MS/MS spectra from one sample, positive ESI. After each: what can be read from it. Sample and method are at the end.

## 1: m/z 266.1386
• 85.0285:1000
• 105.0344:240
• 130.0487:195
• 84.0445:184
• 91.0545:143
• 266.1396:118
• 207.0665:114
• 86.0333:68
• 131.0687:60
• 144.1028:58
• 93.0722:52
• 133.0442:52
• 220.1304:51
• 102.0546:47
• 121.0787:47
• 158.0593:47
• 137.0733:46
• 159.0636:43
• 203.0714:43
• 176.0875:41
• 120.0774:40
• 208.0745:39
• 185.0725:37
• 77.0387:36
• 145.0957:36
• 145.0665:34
Best ion formula, uncertain: C14H20NO4+. A better scan would help confirm this. It comes off at 132 s.
Assigned peaks: 266.1396: C14H20NO4+ (precursor); 130.0487: C5H8NO3+; 102.0546: C4H8NO2+; 91.0545: C7H7+; 85.0285: C4H5O2+; 84.0445: C4H6NO+

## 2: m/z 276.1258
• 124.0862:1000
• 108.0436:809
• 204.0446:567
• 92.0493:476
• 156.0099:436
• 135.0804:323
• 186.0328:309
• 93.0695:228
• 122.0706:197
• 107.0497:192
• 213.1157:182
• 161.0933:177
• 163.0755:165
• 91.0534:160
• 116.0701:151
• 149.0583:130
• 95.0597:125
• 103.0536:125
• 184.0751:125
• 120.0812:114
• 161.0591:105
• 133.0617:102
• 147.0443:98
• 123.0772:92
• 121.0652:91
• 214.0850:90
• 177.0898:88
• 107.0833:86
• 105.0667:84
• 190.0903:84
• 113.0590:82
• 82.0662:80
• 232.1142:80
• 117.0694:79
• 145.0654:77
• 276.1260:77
Low-mass fragments fit 124.0862 C6H10N3+, 122.0706 C6H8N3+, 120.0812 C8H10N+, 117.0694 C9H9+, 116.0701 C5H10NO2+, 103.0536 C8H7+, 95.0597 C5H7N2+, 93.0695 C7H9+, 92.0493 C6H6N+, 91.0534 C7H7+. Often a marker: 91.0534 (benzyl or tropylium); isomers are possible. It comes off at 147 s.

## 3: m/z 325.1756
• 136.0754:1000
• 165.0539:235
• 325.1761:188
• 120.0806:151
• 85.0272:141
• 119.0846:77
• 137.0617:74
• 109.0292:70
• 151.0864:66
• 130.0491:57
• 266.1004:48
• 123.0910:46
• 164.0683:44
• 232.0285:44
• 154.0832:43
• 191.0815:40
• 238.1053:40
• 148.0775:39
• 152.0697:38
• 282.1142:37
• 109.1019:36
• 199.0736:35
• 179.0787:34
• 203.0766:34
Best ion formula, uncertain: C16H25N2O5+. It comes off at 150 s.
Assigned peaks: 325.1761: C16H25N2O5+ (precursor); 266.1004: C13H16NO5+ (C3H9N lost); 165.0539: C9H9O3+; 151.0864: C8H11N2O+; 136.0754: C8H10NO+; 130.0491: C5H8NO3+; 123.0910: C7H11N2+; 120.0806: C8H10N+; 119.0846: C9H11+; 109.0292: C6H5O2+; 85.0272: C4H5O2+
Chance of each structure for C16H24N2O5 [M+H]+: C[N+](C)(C)CC(CC(=O)[O-])OC(=O)C(N)Cc1ccc(O)cc1 (in silico) 0.11; none of these 0.89

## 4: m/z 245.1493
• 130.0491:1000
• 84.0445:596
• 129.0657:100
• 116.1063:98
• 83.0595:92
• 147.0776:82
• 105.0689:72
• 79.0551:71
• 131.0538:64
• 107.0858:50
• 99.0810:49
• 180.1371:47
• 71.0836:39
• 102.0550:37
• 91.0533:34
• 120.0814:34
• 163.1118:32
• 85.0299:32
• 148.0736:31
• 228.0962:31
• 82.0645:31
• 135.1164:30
[M+H]+ of C11H20N2O4, probably hexanoylglutamine, CCCCCC(=O)NC(CCC(N)=O)C(=O)O. It comes off at 152 s.
Assigned peaks: 130.0491: C5H8NO3+ (piece *C(CCC(N)=O)C(=O)O); 129.0657: C5H9N2O2+; 116.1063: C6H14NO+ (piece *NC(=O)CCCCC); 107.0858: C8H11+; 105.0689: C8H9+; 99.0810: C6H11O+ (piece *C(=O)CCCCC); 84.0445: C4H6NO+; 83.0595: C4H7N2+; 79.0551: C6H7+
Chance of each structure for C11H20N2O4 [M+H]+: hexanoylglutamine, CCCCCC(=O)NC(CCC(N)=O)C(=O)O 0.75; none of these 0.25

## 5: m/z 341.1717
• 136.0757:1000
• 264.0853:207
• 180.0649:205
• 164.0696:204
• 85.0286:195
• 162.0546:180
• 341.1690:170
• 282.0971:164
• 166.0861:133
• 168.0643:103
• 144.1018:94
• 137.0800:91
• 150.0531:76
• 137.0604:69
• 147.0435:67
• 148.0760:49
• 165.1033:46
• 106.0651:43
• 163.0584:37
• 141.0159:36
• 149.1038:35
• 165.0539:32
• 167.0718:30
Precursor loses C3H9N to 282.0971. Low-mass fragments fit 137.0604 C8H9O2+, 136.0757 C8H10NO+, 85.0286 C4H5O2+. Often a marker: 136.0757 (tyrosine immonium); isomers are possible. Tentative formulas, best first: C16H25N2O6+ (score 0.13, explains 87%). It comes off at 155 s.

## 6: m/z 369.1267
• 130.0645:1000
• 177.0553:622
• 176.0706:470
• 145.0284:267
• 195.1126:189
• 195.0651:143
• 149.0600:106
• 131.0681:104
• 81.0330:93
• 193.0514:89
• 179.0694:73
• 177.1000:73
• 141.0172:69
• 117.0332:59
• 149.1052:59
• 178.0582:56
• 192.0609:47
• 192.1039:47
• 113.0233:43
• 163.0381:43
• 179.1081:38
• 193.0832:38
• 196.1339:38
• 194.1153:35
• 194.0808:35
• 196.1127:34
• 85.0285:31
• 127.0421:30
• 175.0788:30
C16H21N2O8+; most likely C16H17NO8 as [M+NH4]+. No structure assigned. It comes off at 162 s.
Assigned peaks: 195.1126: C10H15N2O2+; 195.0651: C10H11O4+; 179.0694: C10H11O3+; 177.0553: C10H9O3+; 176.0706: C10H10NO2+; 163.0381: C9H7O3+; 149.0600: C9H9O2+; 145.0284: C9H5O2+; 141.0172: C6H5O4+; 130.0645: C9H8N+; 117.0332: C8H5O+; 113.0233: C5H5O3+; 81.0330: C5H5O+
Chance of each structure for C16H17NO8 [M+NH4]+: Indolylacetylglucuronide, O=C(Cc1c[nH]c2ccccc12)OC1OC(C(=O)O)C(O)C(O)C1O 0.13; O=C(O)Cc1cn(C2OC(C(=O)O)C(O)C(O)C2O)c2ccccc12 (in silico) 0.04; none of these 0.83

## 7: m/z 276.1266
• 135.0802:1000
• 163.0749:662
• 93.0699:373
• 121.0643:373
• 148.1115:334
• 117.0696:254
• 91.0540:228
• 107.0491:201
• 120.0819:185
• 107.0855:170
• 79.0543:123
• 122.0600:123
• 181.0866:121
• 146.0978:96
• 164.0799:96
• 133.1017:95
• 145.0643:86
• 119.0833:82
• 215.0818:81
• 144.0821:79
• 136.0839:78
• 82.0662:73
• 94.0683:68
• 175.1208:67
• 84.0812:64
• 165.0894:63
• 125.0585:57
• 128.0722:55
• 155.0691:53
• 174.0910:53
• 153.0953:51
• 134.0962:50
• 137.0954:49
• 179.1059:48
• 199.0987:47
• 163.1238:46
Composition C12H22NO4S+; not identified further. A better scan would help confirm this. It comes off at 162 s.
Assigned peaks: 181.0866: C10H13O3+ (C2H9NOS lost); 179.1059: C11H15O2+ (CH7NO2S lost); 174.0910: C11H12NO+; 163.0749: C10H11O2+; 155.0691: C8H11O3+; 145.0643: C10H9O+; 137.0954: C9H13O+; 135.0802: C9H11O+; 133.1017: C10H13+; 125.0585: C7H9O2+; 121.0643: C8H9O+; 117.0696: C9H9+; 107.0855: C8H11+; 107.0491: C7H7O+; 93.0699: C7H9+; 91.0540: C7H7+; 79.0543: C6H7+

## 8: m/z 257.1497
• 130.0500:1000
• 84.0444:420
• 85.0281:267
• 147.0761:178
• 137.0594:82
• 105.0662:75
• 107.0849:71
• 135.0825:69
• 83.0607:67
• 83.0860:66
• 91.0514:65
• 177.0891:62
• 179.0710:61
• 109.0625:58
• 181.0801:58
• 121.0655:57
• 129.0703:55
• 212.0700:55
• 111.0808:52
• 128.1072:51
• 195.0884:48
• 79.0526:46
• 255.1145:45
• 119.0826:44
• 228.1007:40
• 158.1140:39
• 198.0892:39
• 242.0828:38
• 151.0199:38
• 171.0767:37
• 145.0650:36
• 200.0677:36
C12H21N2O4+; most likely C12H20N2O4 as [M+H]+. No structure assigned. Likely class: Carboxylic acids and derivatives. It comes off at 164 s.
Assigned peaks: 179.0710: C10H11O3+ (C2H10N2O lost); 147.0761: C5H11N2O3+; 137.0594: C8H9O2+; 130.0500: C5H8NO3+; 129.0703: C10H9+; 128.1072: C7H14NO+; 121.0655: C8H9O+; 111.0808: C7H11O+; 107.0849: C8H11+; 105.0662: C3H9N2O2+; 85.0281: C4H5O2+; 84.0444: C4H6NO+; 83.0860: C6H11+; 83.0607: C4H7N2+
Chance of each structure for C12H20N2O4 [M+H]+: C=CCCCCC(=O)NC(CCC(N)=O)C(=O)O (in silico) 0.14; N(2)-[(2E)-3-methylhex-2-enoyl]-glutamine, CCCC(C)=CC(=O)NC(CCC(N)=O)C(=O)O 0.04; none of these 0.82

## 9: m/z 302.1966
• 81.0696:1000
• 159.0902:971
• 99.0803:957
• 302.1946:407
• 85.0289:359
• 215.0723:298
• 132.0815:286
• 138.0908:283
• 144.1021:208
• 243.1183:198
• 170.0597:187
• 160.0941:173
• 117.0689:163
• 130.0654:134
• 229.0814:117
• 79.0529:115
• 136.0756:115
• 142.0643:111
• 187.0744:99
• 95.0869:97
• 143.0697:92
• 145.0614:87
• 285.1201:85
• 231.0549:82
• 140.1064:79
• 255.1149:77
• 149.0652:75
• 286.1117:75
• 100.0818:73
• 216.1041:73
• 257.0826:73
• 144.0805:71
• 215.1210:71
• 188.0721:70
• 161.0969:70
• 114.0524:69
Best ion formula, uncertain: C15H28NO5+. It comes off at 164 s.
Assigned peaks: 302.1946: C15H28NO5+ (precursor); 144.1021: C7H14NO2+; 144.0805: C10H10N+; 143.0697: C7H11O3+; 142.0643: C10H8N+; 140.1064: C8H14NO+; 138.0908: C8H12NO+; 136.0756: C8H10NO+; 132.0815: C9H10N+; 130.0654: C9H8N+; 117.0689: C9H9+; 99.0803: C6H11O+; 85.0289: C4H5O2+; 81.0696: C6H9+

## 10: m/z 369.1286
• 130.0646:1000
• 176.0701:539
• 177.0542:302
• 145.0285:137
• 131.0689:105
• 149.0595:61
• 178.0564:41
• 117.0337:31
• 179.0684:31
C16H21N2O8+; most likely C16H17NO8 as [M+NH4]+. No structure assigned. It comes off at 166 s.
Assigned peaks: 177.0542: C10H9O3+; 176.0701: C10H10NO2+; 149.0595: C9H9O2+; 145.0285: C9H5O2+; 130.0646: C9H8N+
Chance of each structure for C16H17NO8 [M+NH4]+: Indolylacetylglucuronide, O=C(Cc1c[nH]c2ccccc12)OC1OC(C(=O)O)C(O)C(O)C1O 0.13; O=C(O)Cc1cn(C2OC(C(=O)O)C(O)C(O)C2O)c2ccccc12 (in silico) 0.04; none of these 0.83

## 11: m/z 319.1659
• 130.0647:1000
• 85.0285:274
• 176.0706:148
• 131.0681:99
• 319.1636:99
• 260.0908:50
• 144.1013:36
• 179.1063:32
[M+H]+ of C17H22N2O4; best candidate, uncertain: C[N+](C)(C)CC(CC(=O)[O-])OC(=O)Cc1c[nH]c2ccccc12. Likely class: Indoles and derivatives. It comes off at 170 s.
Assigned peaks: 319.1636: C17H23N2O4+ (precursor); 260.0908: C14H14NO4+ (C3H9N lost); 176.0706: C10H10NO2+; 130.0647: C9H8N+; 85.0285: C4H5O2+
Chance of each structure for C17H22N2O4 [M+H]+: C[N+](C)(C)CC(CC(=O)[O-])OC(=O)Cc1c[nH]c2ccccc12 0.62; none of these 0.38

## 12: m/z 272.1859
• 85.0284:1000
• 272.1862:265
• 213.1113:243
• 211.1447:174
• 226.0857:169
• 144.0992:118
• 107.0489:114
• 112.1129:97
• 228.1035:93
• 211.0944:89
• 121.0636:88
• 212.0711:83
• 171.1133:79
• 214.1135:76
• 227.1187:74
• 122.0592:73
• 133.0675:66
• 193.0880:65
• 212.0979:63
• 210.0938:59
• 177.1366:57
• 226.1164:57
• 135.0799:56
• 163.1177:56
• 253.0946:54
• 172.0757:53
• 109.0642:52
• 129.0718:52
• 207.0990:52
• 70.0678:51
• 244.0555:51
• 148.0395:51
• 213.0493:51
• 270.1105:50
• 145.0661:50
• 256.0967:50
Best ion formula, uncertain: C14H26NO4+. Likely class: Fatty Acyls. It comes off at 170 s.
Assigned peaks: 272.1862: C14H26NO4+ (precursor); 213.1113: C11H17O4+ (C3H9N lost); 135.0799: C9H11O+; 122.0592: C7H8NO+; 121.0636: C8H9O+; 112.1129: C7H14N+; 109.0642: C7H9O+; 107.0489: C7H7O+; 85.0284: C4H5O2+

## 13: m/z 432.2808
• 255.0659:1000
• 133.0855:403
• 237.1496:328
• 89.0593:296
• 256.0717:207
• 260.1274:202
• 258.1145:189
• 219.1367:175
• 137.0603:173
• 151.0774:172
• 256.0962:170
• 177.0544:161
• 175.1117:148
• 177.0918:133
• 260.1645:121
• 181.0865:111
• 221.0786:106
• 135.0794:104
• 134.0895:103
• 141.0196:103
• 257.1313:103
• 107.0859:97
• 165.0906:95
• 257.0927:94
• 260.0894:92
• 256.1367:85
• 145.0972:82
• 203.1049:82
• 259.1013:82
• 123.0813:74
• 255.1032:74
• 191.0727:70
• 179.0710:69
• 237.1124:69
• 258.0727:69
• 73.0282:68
Composition C18H42NO10+; not identified further. It comes off at 173 s.

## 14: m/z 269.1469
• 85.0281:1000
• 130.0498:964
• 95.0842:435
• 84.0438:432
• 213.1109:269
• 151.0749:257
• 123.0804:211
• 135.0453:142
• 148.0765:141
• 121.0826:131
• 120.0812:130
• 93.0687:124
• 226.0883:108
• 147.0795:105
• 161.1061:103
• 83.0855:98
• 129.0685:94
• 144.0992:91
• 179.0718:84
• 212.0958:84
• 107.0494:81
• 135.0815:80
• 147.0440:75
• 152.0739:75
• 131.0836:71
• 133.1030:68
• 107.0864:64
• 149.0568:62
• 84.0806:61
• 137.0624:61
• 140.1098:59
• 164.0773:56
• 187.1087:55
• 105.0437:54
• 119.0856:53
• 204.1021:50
Low-mass fragments fit 130.0498 C5H8NO3+, 85.0281 C4H5O2+, 84.0806 C5H10N+, 84.0438 C4H6NO+, 83.0855 C6H11+. Often a marker: 84.0438 (glutamate or glutamine fragment); isomers are possible. It comes off at 176 s.

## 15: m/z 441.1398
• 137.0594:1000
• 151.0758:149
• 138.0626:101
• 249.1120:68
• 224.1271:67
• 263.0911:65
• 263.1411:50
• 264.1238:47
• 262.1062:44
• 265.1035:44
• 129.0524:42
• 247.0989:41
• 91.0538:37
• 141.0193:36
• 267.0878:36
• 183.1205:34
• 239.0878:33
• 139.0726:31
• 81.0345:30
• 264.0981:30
Low-mass fragments fit 151.0758 C9H11O2+. Tentative formulas, best first: C17H27N2NaO8P+ (score 0.13, explains 96%). It comes off at 178 s.

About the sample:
Organism or sample type: Homo sapiens
MS platform: maXis
Sample metadata: material: urine; treatment: storage in freezer for 3 months
Study: Urine Storage Study 5.16.22
Keywords: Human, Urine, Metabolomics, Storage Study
